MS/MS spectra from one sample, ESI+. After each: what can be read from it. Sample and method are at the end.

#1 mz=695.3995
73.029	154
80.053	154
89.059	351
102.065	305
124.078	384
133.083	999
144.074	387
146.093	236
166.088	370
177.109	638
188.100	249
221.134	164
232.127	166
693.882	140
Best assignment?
By mass alone: 102.065 C3H8N3O+, 89.059 C4H9O2+, 73.029 C3H5O2+. Possible markers: 89.059 (polyethylene glycol unit). RT = 308 s

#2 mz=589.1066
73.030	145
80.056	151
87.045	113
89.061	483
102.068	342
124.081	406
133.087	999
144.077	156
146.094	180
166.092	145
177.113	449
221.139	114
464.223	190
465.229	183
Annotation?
By mass alone: 89.061 C4H9O2+, 87.045 C4H7O2+. Possible markers: 89.061 (polyethylene glycol unit). RT = 278 s

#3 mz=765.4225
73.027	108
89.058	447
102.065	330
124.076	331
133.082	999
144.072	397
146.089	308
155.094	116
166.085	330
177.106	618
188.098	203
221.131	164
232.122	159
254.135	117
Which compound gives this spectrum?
By mass alone: 102.065 C3H8N3O+, 73.027 C3H5O2+. RT = 304 s

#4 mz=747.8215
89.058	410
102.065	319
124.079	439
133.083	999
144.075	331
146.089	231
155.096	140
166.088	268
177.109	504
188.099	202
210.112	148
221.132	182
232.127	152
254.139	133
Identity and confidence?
By mass alone: 89.058 C4H9O2+. Possible markers: 89.058 (polyethylene glycol unit). RT = 306 s

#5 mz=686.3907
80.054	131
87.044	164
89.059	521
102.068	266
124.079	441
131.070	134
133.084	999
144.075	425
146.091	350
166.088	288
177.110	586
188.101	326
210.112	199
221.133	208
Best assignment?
By mass alone: 89.059 C4H9O2+, 87.044 C4H7O2+. Possible markers: 89.059 (polyethylene glycol unit). RT = 309 s

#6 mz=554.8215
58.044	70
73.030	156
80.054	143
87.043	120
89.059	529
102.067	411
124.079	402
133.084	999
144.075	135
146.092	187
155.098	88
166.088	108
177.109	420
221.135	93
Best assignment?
By mass alone: 89.059 C4H9O2+, 87.043 C4H7O2+, 73.030 C3H5O2+. Possible markers: 89.059 (polyethylene glycol unit). RT = 276 s

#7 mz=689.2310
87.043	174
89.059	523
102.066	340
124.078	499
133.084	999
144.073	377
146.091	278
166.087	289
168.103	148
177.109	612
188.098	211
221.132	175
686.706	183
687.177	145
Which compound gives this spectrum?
By mass alone: 89.059 C4H9O2+, 87.043 C4H7O2+. Possible markers: 89.059 (polyethylene glycol unit). RT = 307 s

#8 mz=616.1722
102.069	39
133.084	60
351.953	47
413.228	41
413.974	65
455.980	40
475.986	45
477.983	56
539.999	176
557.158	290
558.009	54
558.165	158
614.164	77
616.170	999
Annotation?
Not annotated. RT = 338 s

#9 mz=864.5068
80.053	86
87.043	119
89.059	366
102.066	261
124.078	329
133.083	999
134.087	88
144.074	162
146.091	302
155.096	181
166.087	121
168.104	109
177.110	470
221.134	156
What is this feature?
By mass alone: 89.059 C4H9O2+, 87.043 C4H7O2+. Possible markers: 89.059 (polyethylene glycol unit). RT = 297 s

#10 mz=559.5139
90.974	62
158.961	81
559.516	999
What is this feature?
Composition C34H68N2NaO2+; not identified further. This ion alone may not settle the call. RT = 682 s

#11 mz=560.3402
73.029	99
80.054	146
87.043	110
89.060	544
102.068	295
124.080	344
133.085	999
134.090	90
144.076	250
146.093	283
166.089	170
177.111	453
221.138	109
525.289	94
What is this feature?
By mass alone: 89.060 C4H9O2+, 87.043 C4H7O2+, 73.029 C3H5O2+. Possible markers: 89.060 (polyethylene glycol unit). RT = 277 s

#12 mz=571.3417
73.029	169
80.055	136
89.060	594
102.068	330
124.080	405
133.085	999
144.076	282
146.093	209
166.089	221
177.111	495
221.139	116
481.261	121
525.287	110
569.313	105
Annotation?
By mass alone: 89.060 C4H9O2+, 73.029 C3H5O2+. Possible markers: 89.060 (polyethylene glycol unit). RT = 277 s

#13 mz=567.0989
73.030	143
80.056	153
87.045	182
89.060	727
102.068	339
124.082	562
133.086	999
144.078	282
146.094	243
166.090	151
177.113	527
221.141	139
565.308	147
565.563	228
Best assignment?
By mass alone: 89.060 C4H9O2+, 87.045 C4H7O2+. Possible markers: 89.060 (polyethylene glycol unit). RT = 279 s

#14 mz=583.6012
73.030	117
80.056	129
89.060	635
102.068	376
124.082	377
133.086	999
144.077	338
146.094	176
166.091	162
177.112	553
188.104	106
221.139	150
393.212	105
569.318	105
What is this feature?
By mass alone: 89.060 C4H9O2+. Possible markers: 89.060 (polyethylene glycol unit). RT = 278 s

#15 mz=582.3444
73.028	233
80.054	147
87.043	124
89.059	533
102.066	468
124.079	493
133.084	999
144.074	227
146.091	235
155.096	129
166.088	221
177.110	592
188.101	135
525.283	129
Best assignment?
By mass alone: 89.059 C4H9O2+, 87.043 C4H7O2+, 73.028 C3H5O2+. Possible markers: 89.059 (polyethylene glycol unit). RT = 308 s

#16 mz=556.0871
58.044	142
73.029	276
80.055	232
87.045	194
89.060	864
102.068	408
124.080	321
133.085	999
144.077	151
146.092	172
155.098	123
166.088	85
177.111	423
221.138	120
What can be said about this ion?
By mass alone: 89.060 C4H9O2+, 87.045 C4H7O2+, 73.029 C3H5O2+. Possible markers: 89.060 (polyethylene glycol unit). RT = 276 s

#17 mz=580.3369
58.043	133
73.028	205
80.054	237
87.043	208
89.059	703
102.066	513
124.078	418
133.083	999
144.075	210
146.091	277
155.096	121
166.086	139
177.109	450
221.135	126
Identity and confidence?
By mass alone: 89.059 C4H9O2+, 87.043 C4H7O2+, 73.028 C3H5O2+. Possible markers: 89.059 (polyethylene glycol unit). RT = 306 s

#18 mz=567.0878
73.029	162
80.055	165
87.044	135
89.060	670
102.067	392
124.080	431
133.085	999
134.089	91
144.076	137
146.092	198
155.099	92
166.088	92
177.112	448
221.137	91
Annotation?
By mass alone: 89.060 C4H9O2+, 87.044 C4H7O2+, 73.029 C3H5O2+. Possible markers: 89.060 (polyethylene glycol unit). RT = 276 s

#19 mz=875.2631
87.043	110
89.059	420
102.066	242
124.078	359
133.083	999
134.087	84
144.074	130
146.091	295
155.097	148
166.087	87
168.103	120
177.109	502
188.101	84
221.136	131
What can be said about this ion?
By mass alone: 89.059 C4H9O2+, 87.043 C4H7O2+. Possible markers: 89.059 (polyethylene glycol unit). RT = 297 s

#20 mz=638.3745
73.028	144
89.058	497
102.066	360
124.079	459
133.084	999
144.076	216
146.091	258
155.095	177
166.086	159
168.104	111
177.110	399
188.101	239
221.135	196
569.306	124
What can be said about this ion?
By mass alone: 89.058 C4H9O2+, 73.028 C3H5O2+. Possible markers: 89.058 (polyethylene glycol unit). RT = 309 s

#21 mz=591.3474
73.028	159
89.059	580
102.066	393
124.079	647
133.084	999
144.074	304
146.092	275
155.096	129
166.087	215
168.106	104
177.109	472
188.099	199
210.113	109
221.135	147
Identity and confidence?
By mass alone: 89.059 C4H9O2+, 73.028 C3H5O2+. Possible markers: 89.059 (polyethylene glycol unit). RT = 310 s

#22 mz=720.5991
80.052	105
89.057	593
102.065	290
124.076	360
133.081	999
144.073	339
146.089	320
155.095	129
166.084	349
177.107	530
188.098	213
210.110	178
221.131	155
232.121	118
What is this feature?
Not annotated. RT = 305 s

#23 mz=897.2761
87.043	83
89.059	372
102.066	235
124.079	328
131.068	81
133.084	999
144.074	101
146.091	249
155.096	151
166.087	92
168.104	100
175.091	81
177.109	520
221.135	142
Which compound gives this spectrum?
By mass alone: 89.059 C4H9O2+, 87.043 C4H7O2+. Possible markers: 89.059 (polyethylene glycol unit). RT = 296 s

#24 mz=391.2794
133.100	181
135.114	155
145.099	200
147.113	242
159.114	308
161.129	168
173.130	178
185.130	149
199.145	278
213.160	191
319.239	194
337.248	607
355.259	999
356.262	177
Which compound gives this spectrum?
Mass differences fit 2 H2O to 355.259, 3 H2O to 337.248. RT = 333 s

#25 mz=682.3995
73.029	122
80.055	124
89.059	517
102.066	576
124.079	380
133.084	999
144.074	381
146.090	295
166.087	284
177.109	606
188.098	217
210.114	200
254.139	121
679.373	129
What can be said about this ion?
By mass alone: 89.059 C4H9O2+, 73.029 C3H5O2+. Possible markers: 89.059 (polyethylene glycol unit). RT = 310 s

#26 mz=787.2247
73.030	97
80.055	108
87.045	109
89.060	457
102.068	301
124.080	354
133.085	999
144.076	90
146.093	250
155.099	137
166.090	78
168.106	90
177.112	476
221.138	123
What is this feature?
By mass alone: 89.060 C4H9O2+, 87.045 C4H7O2+, 73.030 C3H5O2+. Possible markers: 89.060 (polyethylene glycol unit). RT = 291 s

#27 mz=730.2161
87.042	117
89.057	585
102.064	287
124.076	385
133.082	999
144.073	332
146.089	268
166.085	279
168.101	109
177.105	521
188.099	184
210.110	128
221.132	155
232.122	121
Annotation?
Unknown. RT = 304 s

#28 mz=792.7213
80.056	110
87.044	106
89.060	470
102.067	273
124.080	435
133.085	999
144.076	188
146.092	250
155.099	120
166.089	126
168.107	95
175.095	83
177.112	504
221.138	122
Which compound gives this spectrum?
By mass alone: 89.060 C4H9O2+, 87.044 C4H7O2+. Possible markers: 89.060 (polyethylene glycol unit). RT = 292 s

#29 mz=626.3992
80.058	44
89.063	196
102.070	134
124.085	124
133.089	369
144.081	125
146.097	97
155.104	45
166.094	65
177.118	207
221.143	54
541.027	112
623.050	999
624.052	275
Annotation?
Unassigned. RT = 282 s

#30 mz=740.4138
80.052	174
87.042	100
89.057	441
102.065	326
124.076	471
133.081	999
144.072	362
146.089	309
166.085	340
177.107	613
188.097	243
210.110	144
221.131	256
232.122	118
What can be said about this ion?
No confident match or formula. RT = 304 s

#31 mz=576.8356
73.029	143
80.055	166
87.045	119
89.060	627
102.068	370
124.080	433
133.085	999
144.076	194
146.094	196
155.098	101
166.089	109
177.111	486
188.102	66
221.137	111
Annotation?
By mass alone: 89.060 C4H9O2+, 87.045 C4H7O2+, 73.029 C3H5O2+. Possible markers: 89.060 (polyethylene glycol unit). RT = 277 s

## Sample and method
Organism: Homo sapiens
Instrument: impact
Sample metadata: treatment: surgery (ileocolonic resection or colectomy); material: feces; clinical group: Crohn's disease
Dataset: SEED Grants - IBD Fecal
Keywords: GNPS, IBD, Fecal, Metabolomics
